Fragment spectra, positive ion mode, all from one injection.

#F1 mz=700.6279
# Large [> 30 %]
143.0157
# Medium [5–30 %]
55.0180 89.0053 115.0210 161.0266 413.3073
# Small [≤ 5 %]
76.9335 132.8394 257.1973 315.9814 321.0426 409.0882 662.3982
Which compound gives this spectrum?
Best ion formula, uncertain: C42H86NO4S+. (p = 0.58).
Fragment ions: 55.0180 C3H3O+ | 89.0053 C3H5OS+ | 115.0210 C5H7OS+ | 143.0157 C6H7O2S+ | 161.0266 C6H9O3S+
Candidates for C42H82O4S [M+NH4]+, with the chance of each: 0.20 CC(C)CCCCCCCCCCCCCCCOC(=O)CCSCCC(=O)OCCCCCCCCCCCCCCCC(C)C | 0.11 octadecyl 3-(3-octadecoxy-3-oxopropyl)sulfanylpropanoate, CCCCCCCCCCCCCCCCCCOC(=O)CCSCCC(=O)OCCCCCCCCCCCCCCCCCC | 0.07 CCCCCCCCC(CCCCCCCC)COC(=O)CCSCCC(=O)OCC(CCCCCCCC)CCCCCCCC | 0.62 none of these

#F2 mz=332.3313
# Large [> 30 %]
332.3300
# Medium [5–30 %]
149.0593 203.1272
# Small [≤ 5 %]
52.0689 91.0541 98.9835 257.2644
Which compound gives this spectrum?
Best ion formula, uncertain: C23H42N+.

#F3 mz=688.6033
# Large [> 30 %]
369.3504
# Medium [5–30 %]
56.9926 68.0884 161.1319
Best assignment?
Likely the lipid CE 20:5 (C47H74O2, [M+NH4]+). (p = 0.80).
Fragment ions: 161.1319 C12H17+ | 369.3504 C27H45+

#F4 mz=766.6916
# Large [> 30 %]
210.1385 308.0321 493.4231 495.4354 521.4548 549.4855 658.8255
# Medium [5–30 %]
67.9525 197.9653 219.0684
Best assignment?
The ion is C47H92NO6+.

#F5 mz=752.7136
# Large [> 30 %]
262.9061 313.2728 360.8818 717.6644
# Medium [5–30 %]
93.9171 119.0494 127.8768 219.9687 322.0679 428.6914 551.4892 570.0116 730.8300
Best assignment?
Best ion formula, uncertain: C47H94NO5+. Some main peaks are unassigned, so the spectrum may be mixed.

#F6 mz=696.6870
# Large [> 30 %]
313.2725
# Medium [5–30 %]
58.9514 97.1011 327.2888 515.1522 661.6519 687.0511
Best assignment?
C44H90NO4+; most likely C44H86O4 as [M+NH4]+. No structure assigned. Likely class: Glycerolipids. (p = 0.87).
Fragment ions: 97.1011 C7H13+ | 313.2725 C19H37O3+ | 327.2888 C20H39O3+

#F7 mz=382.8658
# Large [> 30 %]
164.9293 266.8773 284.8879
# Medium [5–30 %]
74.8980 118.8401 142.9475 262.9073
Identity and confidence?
Likely inorganic or metal-containing ion. (p = 0.80).

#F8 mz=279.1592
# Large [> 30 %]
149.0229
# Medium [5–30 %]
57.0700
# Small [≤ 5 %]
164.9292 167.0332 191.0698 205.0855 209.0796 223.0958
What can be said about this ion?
[M+H]+ of C16H22O4; a weak lead is Dibutyl phthalate, CCCCOC(=O)c1ccccc1C(=O)OCCCC or something close to it. Likely class: Benzene and substituted derivatives. (p = 0.55).
Fragment ions: 57.0700 C4H9+ | 149.0229 C8H5O3+
Candidates for C16H22O4 [M+H]+, with the chance of each: 0.55 Dibutyl phthalate, CCCCOC(=O)c1ccccc1C(=O)OCCCC | 0.11 Diisobutyl phthalate, CC(C)COC(=O)c1ccccc1C(=O)OCC(C)C | 0.34 none of these

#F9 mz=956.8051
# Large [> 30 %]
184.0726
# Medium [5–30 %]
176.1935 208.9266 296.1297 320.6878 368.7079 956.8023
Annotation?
Likely the lipid PC 48:1 (C56H110NO8P, [M+H]+). (p = 0.80).
Fragment ions: 184.0726 C5H15NO4P+ | 956.8023 C56H111NO8P+ precursor

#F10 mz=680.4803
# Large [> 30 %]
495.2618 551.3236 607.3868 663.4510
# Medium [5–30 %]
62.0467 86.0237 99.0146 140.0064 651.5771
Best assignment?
Likely Tris(2,4-di-tert-butylphenyl)phosphate, CC(C)(C)c1ccc(OP(=O)(Oc2ccc(C(C)(C)C)cc2C(C)(C)C)Oc2ccc(C(C)(C)C)cc2C(C)(C)C)c(C(C)(C)C)c1 (C42H63O4P, [M+NH4]+). (p = 0.70).
Fragment ions: 607.3868 C38H56O4P+ (loss of C4H11N) | 663.4510 C42H64O4P+ (loss of NH3)
Candidates for C42H63O4P [M+NH4]+, with the chance of each: 0.70 Tris(2,4-di-tert-butylphenyl)phosphate, CC(C)(C)c1ccc(OP(=O)(Oc2ccc(C(C)(C)C)cc2C(C)(C)C)Oc2ccc(C(C)(C)C)cc2C(C)(C)C)c(C(C)(C)C)c1 | 0.04 tris(3,5-ditert-butylphenyl) phosphate, CC(C)(C)c1cc(OP(=O)(Oc2cc(C(C)(C)C)cc(C(C)(C)C)c2)Oc2cc(C(C)(C)C)cc(C(C)(C)C)c2)cc(C(C)(C)C)c1 | 0.26 none of these

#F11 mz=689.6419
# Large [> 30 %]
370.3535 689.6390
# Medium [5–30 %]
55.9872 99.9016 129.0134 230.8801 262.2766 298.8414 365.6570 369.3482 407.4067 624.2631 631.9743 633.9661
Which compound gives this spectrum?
The ion is C43H86NaO4+. Another ion of the same compound would help confirm this.

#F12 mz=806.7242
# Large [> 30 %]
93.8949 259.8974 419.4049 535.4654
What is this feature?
Best ion formula, uncertain: C50H96NO6+. Some main peaks are unassigned, so the spectrum may be mixed.

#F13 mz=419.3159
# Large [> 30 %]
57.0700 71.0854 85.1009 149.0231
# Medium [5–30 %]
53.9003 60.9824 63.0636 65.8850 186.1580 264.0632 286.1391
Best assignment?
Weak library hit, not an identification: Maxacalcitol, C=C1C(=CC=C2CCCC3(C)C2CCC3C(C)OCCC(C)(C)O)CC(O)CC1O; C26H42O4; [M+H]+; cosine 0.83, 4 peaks. Ranked ion formulas (unconfirmed): C26H43O4+ 0.66. Top candidate: [M+H]+ of C26H42O4. If C26H43O4+: assigned ions: 149.0231 C8H5O3+, 85.1009 C6H13+, 71.0854 C5H11+, 57.0700 C4H9+.

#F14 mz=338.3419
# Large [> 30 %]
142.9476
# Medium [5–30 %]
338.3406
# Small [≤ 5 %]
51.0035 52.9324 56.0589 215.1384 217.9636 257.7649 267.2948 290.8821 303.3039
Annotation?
Best ion formula, uncertain: C22H44NO+. Some main peaks are unassigned, so the spectrum may be mixed.

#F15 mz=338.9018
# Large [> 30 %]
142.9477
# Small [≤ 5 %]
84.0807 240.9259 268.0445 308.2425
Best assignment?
Reads as salt cluster ion (C4H8O8PNa2K2+). (p = 0.78).

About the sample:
Organism or sample type: Homo sapiens
Mass spectrometer: Thermo Q Exactive Orbitrap
Preparation in this study: Monophasic extraction of cell plates with butanol-methanol 1:1; reversed-phase Acquity CSH C18 (100 x 2.1 mm, 1.7 um) on Q Exactive Orbitrap, positive mode.
Genotype: THEM6 overexpression
Strain: CWR22res
Material: prostate cancer cells
Extract: butanol-methanol 1:1
Run details: condition: CWR22res_T6_OE
Dataset: THEM6-mediated lipid remodelling sustains stress resistance in cancer (Part 3)
